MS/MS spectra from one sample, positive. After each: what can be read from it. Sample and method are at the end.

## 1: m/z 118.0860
1) mass_to_charge: 55.0545, ab: 969, id: C4H7+ (CH5NO2 lost)
2) mass_to_charge: 55.9347, ab: 452
3) mass_to_charge: 56.0497, ab: 729, id: C3H6N+ (C2H6O2 lost)
4) mass_to_charge: 58.0653, ab: 741, id: C3H8N+ (C2H4O2 lost)
5) mass_to_charge: 59.0731, ab: 775
6) mass_to_charge: 72.0808, ab: 660, id: C4H10N+ (CH2O2 lost)
7) mass_to_charge: 72.9370, ab: 580
8) mass_to_charge: 82.0287, ab: 494
9) mass_to_charge: 83.0491, ab: 376, id: C5H7O+ (H2O + NH3 lost)
10) mass_to_charge: 90.0104, ab: 3054
11) mass_to_charge: 90.9475, ab: 468
12) mass_to_charge: 100.0756, ab: 743, id: C5H10NO+ (H2O lost)
13) mass_to_charge: 101.0596, ab: 1813, id: C5H9O2+ (NH3 lost)
14) mass_to_charge: 118.0861, ab: 10000, id: C5H12NO2+ (precursor)
Result: The ion is C5H12NO2+. Observed at 2.3 min.

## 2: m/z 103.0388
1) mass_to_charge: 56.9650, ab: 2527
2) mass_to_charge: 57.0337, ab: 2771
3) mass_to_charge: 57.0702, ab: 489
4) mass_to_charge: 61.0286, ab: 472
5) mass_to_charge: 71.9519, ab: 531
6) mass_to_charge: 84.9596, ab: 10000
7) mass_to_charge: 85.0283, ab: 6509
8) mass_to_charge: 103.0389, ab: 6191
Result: C4H7O3+; most likely C4H6O3 as [M+H]+. No structure assigned. Observed at 2.3 min.

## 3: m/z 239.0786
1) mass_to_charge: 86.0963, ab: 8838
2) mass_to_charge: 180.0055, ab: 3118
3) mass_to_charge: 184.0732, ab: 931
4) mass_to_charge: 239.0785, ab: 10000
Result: Mass differences fit C3H9N to 180.0055. Small ions: 86.0963 C5H12N+. Formula candidates: C7H16N2O5P+ (score 0.12, explains 100%). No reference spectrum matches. Observed at 2.3 min.

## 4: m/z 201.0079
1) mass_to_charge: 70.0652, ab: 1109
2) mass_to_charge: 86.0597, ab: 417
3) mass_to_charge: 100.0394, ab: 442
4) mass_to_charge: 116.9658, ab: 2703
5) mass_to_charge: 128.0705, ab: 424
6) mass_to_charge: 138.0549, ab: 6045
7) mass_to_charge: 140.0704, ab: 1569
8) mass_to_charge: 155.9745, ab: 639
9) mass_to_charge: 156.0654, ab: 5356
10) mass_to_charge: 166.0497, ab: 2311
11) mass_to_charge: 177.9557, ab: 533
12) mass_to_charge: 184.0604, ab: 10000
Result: Formula: undetermined. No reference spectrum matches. Observed at 2.3 min.

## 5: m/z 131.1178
1) mass_to_charge: 72.0444, ab: 1098, id: C3H6NO+ (C3H9N lost)
2) mass_to_charge: 72.0808, ab: 3904, id: C4H10N+ (C2H5NO lost)
3) mass_to_charge: 72.9371, ab: 696
4) mass_to_charge: 85.0475, ab: 533
5) mass_to_charge: 88.0757, ab: 407, id: C4H10NO+ (C2H5N lost)
6) mass_to_charge: 90.9475, ab: 584
7) mass_to_charge: 114.0913, ab: 8032, id: C6H12NO+ (NH3 lost)
8) mass_to_charge: 125.9610, ab: 607
9) mass_to_charge: 131.1178, ab: 10000, id: C6H15N2O+ (precursor)
Result: [M+H]+ of C6H14N2O; best candidate, uncertain: N-acetylputrescine, CC(=O)NCCCCN. Observed at 2.3 min.
Ranked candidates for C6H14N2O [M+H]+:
  N-acetylputrescine, CC(=O)NCCCCN 0.59
  other 0.41

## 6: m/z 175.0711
1) mass_to_charge: 70.0652, ab: 495, id: C4H8N+
2) mass_to_charge: 84.0443, ab: 6074, id: C4H6NO+ (C2H5NO3 lost)
3) mass_to_charge: 84.0808, ab: 916, id: C5H10N+ (CHNO4 lost)
4) mass_to_charge: 112.0394, ab: 1200, id: C5H6NO2+ (CH5NO2 lost)
5) mass_to_charge: 112.0756, ab: 10000
6) mass_to_charge: 116.0706, ab: 456, id: C5H10NO2+ (CHNO2 lost)
7) mass_to_charge: 129.1020, ab: 681
8) mass_to_charge: 130.0498, ab: 3621, id: C5H8NO3+ (CH3NO lost)
9) mass_to_charge: 132.9583, ab: 881
10) mass_to_charge: 150.9688, ab: 571
11) mass_to_charge: 157.0616, ab: 403
12) mass_to_charge: 158.0449, ab: 1216, id: C6H8NO4+ (NH3 lost)
13) mass_to_charge: 175.0720, ab: 497, id: C6H11N2O4+ (precursor)
Result: The ion is C6H11N2O4+. Likely class: Carboxylic acids and derivatives. Observed at 2.3 min.
Ranked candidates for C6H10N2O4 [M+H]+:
  2-amino-5-formamido-5-oxopentanoic acid, NC(CCC(=O)NC=O)C(=O)O 0.04
  Formylisoglutamine, NC(=O)C(CCC(=O)O)NC=O 0.04
  5-amino-2-formamido-5-oxopentanoic acid, NC(=O)CCC(NC=O)C(=O)O (in silico) 0.04
  other 0.88

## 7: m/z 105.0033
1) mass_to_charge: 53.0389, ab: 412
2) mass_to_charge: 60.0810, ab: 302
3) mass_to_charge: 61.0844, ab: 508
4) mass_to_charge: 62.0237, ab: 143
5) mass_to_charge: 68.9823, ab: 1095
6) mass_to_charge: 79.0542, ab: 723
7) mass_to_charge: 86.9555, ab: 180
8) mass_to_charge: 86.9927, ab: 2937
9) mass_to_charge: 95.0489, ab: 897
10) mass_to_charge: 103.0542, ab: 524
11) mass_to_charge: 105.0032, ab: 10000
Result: Mass differences fit H2O to 86.9927, 2 H2O to 68.9823. Formula: undetermined. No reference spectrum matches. Observed at 2.4 min.

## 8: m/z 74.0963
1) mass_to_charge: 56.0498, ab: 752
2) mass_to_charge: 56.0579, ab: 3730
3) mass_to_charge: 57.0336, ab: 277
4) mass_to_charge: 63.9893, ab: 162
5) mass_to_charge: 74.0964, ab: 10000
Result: The ion is C4H12N+. Observed at 2.4 min.

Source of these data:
Organism or sample type: Homo sapiens
Method: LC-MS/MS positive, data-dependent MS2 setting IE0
Material: serum
Title: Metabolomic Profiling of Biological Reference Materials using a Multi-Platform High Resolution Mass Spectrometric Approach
Keywords: Metabolomics, Biofluid
